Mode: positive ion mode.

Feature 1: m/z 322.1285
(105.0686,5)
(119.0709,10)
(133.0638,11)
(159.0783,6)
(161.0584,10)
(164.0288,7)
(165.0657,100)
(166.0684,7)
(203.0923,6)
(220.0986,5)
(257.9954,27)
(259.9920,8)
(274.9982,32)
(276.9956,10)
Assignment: Tentative composition C16H20NO6+. This spectrum alone may not be enough to confirm it. Much of the strong signal is not assigned to this ion. RT 3.1 min.

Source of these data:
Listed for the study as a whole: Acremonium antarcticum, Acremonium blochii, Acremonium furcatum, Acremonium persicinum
Acquired on: impact HD
Preparation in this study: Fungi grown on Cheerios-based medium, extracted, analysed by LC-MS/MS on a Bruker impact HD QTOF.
Run details: medium: Cheerios-based medium; method: LC-MS/MS, Bruker impact HD
Data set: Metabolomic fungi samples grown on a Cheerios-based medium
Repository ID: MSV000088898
